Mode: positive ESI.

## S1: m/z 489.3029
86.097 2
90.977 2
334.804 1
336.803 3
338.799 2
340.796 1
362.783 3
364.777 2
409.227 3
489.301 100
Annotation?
Fragments with one fitting formula: 86.097 C5H12N+. No confident formula. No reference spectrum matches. RT 3090 s.

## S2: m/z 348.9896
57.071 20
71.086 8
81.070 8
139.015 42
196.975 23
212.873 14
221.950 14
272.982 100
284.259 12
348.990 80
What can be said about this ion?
Ion formula C9H18Cl3NaO4P+; adduct and structure open. RT 3095 s.

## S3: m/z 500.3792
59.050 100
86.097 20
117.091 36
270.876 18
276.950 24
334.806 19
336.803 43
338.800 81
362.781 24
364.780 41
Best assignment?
[M+NH4]+ of C24H50O9: PPG (8), CC(O)COC(C)COC(C)COC(C)COC(C)COC(C)COC(C)COC(C)CO, or an isomer much like it. Much of the strong signal is not assigned to this ion. RT 3097 s.

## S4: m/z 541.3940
57.034 7 C3H5O+
59.050 100 C3H7O+
89.060 9 C4H9O2+
90.977 11
101.060 23 C5H9O2+
117.091 24 C6H13O2+
175.133 3
274.953 3
342.797 4
364.780 3
Which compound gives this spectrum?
Tentatively PPG (9), CC(O)COC(C)COC(C)COC(C)COC(C)COC(C)COC(C)COC(C)COC(C)CO (C27H56O10, [M+H]+). Class: Organooxygen compounds. RT 3098 s.
Ranked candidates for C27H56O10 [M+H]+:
PPG (9), CC(O)COC(C)COC(C)COC(C)COC(C)COC(C)COC(C)COC(C)COC(C)CO: 63%
not listed: 37%

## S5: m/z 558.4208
57.034 10 C3H5O+
59.050 100 C3H7O+
90.977 4
115.075 4
117.091 34 C6H13O2+
362.781 4
Identity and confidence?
Tentatively PPG (9), CC(O)COC(C)COC(C)COC(C)COC(C)COC(C)COC(C)COC(C)COC(C)CO (C27H56O10, [M+NH4]+). Class: Organooxygen compounds. RT 3103 s.
Ranked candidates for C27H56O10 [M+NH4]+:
PPG (9), CC(O)COC(C)COC(C)COC(C)COC(C)COC(C)COC(C)COC(C)COC(C)CO: 58%
not listed: 42%

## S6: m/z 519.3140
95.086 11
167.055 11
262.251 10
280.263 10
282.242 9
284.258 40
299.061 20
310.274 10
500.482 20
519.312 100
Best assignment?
Likely siloxane background ion. This scan alone may not settle the call. RT 3104 s.

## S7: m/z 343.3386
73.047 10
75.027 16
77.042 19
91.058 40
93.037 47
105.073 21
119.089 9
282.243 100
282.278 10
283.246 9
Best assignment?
No confident formula. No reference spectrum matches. RT 3106 s.

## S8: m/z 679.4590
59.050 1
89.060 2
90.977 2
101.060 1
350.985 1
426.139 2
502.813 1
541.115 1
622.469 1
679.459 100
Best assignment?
Ion formula probably C33H68NaO12+. This ion alone may not settle the call. RT 3106 s.

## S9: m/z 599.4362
59.050 100 C3H7O+
80.948 5
89.060 12 C4H9O2+
90.977 17
101.060 28 C5H9O2+
117.091 19 C6H13O2+
220.933 5
362.781 4
453.676 7
471.689 4
Which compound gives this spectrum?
Ion formula probably C30H63O11+. This ion alone may not settle the call. RT 3106 s.

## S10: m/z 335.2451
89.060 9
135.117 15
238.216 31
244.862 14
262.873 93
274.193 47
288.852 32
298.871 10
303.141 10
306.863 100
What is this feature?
Fragments with one fitting formula: 135.117 C10H15+, 89.060 C4H9O2+. No confident formula. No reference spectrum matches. RT 3112 s.

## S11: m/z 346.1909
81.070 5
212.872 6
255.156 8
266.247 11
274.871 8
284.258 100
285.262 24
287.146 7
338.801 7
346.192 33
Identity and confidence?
Fragments with one fitting formula: 81.070 C6H9+. No confident formula. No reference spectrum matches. RT 3115 s.

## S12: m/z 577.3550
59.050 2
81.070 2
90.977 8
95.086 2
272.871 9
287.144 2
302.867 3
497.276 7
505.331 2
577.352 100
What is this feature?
Fragments with one fitting formula: 95.086 C7H11+, 81.070 C6H9+, 59.050 C3H7O+. No confident formula. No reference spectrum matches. RT 3118 s.

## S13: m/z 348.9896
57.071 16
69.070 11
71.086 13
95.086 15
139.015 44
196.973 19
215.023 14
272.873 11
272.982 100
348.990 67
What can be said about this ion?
Ion formula C9H18Cl3NaO4P+; adduct and structure open. RT 3118 s.

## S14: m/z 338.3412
57.071 45 C4H9+
60.082 51 C3H10N+
69.071 42 C5H9+
83.086 49 C6H11+
95.086 54 C7H11+
109.102 41 C8H13+
135.117 49 C10H15+
256.879 60
270.876 74
300.869 100
Identity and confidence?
Ion formula C22H44NO+; adduct and structure open. RT 3126 s.

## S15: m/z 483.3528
57.034 8 C3H5O+
59.050 100 C3H7O+
86.097 5
89.060 10 C4H9O2+
90.977 7
101.060 24 C5H9O2+
115.076 4 C6H11O2+
117.091 23 C6H13O2+
133.086 7 C6H13O3+
284.259 8
Which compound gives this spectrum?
[M+H]+ of C24H50O9; probably PPG (8), CC(O)COC(C)COC(C)COC(C)COC(C)COC(C)COC(C)COC(C)CO or a near isomer. Class: Organooxygen compounds. RT 3127 s.
Ranked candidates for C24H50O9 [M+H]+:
PPG (8), CC(O)COC(C)COC(C)COC(C)COC(C)COC(C)COC(C)COC(C)CO: 12%
CC(O)COC(C)COC(C)COC(C)COCC(C)OCC(C)OCC(C)OCC(C)O: 8%
not listed: 80%

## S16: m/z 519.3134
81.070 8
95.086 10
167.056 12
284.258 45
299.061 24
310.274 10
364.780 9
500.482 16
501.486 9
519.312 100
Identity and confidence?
Likely siloxane background ion. This scan alone may not settle the call. RT 3130 s.

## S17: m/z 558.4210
57.034 9 C3H5O+
59.050 100 C3H7O+
89.060 8 C4H9O2+
90.977 3
117.091 38 C6H13O2+
175.133 3
360.785 3
362.782 4
364.781 3
What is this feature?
Tentatively PPG (9), CC(O)COC(C)COC(C)COC(C)COC(C)COC(C)COC(C)COC(C)COC(C)CO (C27H56O10, [M+NH4]+). Class: Organooxygen compounds. RT 3132 s.
Ranked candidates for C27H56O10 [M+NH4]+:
PPG (9), CC(O)COC(C)COC(C)COC(C)COC(C)COC(C)COC(C)COC(C)COC(C)CO: 57%
not listed: 43%

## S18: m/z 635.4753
59.050 4
89.060 4
90.977 5
256.227 5 C15H30NO2+
270.242 13
284.258 31
494.457 100 C31H60NO3+
495.460 16
What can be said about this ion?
Likely the lipid PE-Cer 31:1;O3 (C33H67N2O7P, [M+H]+). RT 3132 s.

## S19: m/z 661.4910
284.258 37
310.274 10
520.472 100 C33H62NO3+
521.475 12
Annotation?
C35H70N2O7P+; most likely C35H69N2O7P as [M+H]+. No structure assigned. RT 3133 s.

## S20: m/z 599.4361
57.034 5 C3H5O+
57.071 5 C4H9+
59.050 100 C3H7O+
69.071 5 C5H9+
89.060 7 C4H9O2+
90.977 20
101.060 26 C5H9O2+
115.075 5 C6H11O2+
117.091 22 C6H13O2+
342.176 5
Which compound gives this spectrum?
Tentatively CC(O)COC(C)COC(C)COC(C)COC(C)COCC(C)OCC(C)OCC(C)OCC(C)OCC(C)O or a related isomer (C30H62O11, [M+H]+). Class: Organooxygen compounds. RT 3136 s.
Ranked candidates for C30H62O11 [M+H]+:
PPG (10), CC(O)COC(C)COC(C)COC(C)COC(C)COC(C)COC(C)COC(C)COC(C)COC(C)CO: 30%
CC(O)COC(C)COC(C)COC(C)COC(C)COCC(C)OCC(C)OCC(C)OCC(C)OCC(C)O: 13%
not listed: 57%

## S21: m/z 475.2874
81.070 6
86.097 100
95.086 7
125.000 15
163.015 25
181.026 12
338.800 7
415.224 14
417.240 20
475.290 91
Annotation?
Fragments with one fitting formula: 95.086 C7H11+, 86.097 C5H12N+, 81.070 C6H9+. No confident formula. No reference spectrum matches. RT 3136 s.

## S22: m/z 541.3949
57.034 9 C3H5O+
57.071 3
59.050 100 C3H7O+
89.060 9 C4H9O2+
90.977 13
101.060 23 C5H9O2+
117.091 20 C6H13O2+
133.086 7 C6H13O3+
274.953 4
342.795 6
What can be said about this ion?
Tentatively PPG (9), CC(O)COC(C)COC(C)COC(C)COC(C)COC(C)COC(C)COC(C)COC(C)CO (C27H56O10, [M+H]+). Class: Organooxygen compounds. RT 3138 s.
Ranked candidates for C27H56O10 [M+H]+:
PPG (9), CC(O)COC(C)COC(C)COC(C)COC(C)COC(C)COC(C)COC(C)COC(C)CO: 62%
not listed: 38%

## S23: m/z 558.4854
57.034 7 C3H5O+
59.050 85 C3H7O+
81.070 3
117.091 29 C6H13O2+
175.133 6 C9H19O3+
362.783 4
558.486 100 precursor
What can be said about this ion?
Ion formula probably C34H65NNaO3+. This ion alone may not settle the call. RT 3142 s.

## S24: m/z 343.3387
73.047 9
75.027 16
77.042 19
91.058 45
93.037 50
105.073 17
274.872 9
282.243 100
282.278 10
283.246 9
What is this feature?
No confident formula. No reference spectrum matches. RT 3151 s.

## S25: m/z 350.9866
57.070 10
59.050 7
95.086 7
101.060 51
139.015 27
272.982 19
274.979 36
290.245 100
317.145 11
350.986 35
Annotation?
Ion formula probably C9H18Cl3NaO4P+. The selected precursor is its M+2 isotope peak. RT 3154 s.

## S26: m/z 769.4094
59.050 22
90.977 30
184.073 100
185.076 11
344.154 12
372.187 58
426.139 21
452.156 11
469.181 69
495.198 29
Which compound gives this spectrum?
No confident formula. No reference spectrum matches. RT 3158 s.

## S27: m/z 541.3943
57.034 9 C3H5O+
59.050 100 C3H7O+
89.060 7 C4H9O2+
90.977 11
101.060 27 C5H9O2+
115.076 3
117.091 22 C6H13O2+
274.953 9
364.781 8
Best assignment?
Tentatively PPG (9), CC(O)COC(C)COC(C)COC(C)COC(C)COC(C)COC(C)COC(C)COC(C)CO (C27H56O10, [M+H]+). Class: Organooxygen compounds. RT 3158 s.
Ranked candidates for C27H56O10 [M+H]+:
PPG (9), CC(O)COC(C)COC(C)COC(C)COC(C)COC(C)COC(C)COC(C)COC(C)CO: 62%
not listed: 38%

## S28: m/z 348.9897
57.071 16 C4H9+
69.070 11 C5H9+
95.086 11 C7H11+
139.015 45
196.974 20 C3H8ClNaO4P+
215.023 11 C6H13ClO4P+
272.873 11
272.982 100 C6H13Cl2NaO4P+ loss of C3H5Cl
274.871 11
348.990 69 precursor
Annotation?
[M+Na]+ of C9H18Cl3O4P; probably Tris(1-chloro-2-propyl)phosphate, CC(CCl)OP(=O)(OC(C)CCl)OC(C)CCl or a near isomer. Class: Organic phosphoric acids and derivatives. RT 3161 s.
Ranked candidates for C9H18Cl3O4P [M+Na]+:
Tris(1-chloro-2-propyl)phosphate, CC(CCl)OP(=O)(OC(C)CCl)OC(C)CCl: 30%
Tris(3-chloropropyl) phosphate, O=P(OCCCCl)(OCCCCl)OCCCCl: 5%
bis(1-chloropropan-2-yl) 2-chloropropyl phosphate, CC(Cl)COP(=O)(OC(C)CCl)OC(C)CCl: 4%
Tris(2-chloropropyl) phosphate, CC(Cl)COP(=O)(OCC(C)Cl)OCC(C)Cl: 3%
not listed: 58%

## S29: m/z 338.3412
57.071 79 C4H9+
60.081 68 C3H10N+
66.897 53
83.086 57 C6H11+
95.086 66 C7H11+
97.102 67 C7H13+
135.117 45 C10H15+
256.877 55
270.877 90
300.868 100
Which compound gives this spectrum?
Ion formula C22H44NO+; adduct and structure open. RT 3164 s.

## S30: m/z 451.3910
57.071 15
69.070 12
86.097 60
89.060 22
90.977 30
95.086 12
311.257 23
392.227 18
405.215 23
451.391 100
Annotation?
Fragments with one fitting formula: 95.086 C7H11+, 89.060 C4H9O2+, 86.097 C5H12N+, 69.070 C5H9+. No confident formula. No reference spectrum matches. RT 3164 s.

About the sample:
Sample origin: Bathymodiolus brooksi
Mass spectrometer: Q Exactive
Study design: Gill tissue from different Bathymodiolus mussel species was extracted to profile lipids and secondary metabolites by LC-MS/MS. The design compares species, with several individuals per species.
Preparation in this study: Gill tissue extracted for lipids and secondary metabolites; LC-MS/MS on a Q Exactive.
Run details: material: gill tissue
Study: Bathymodiolus comp
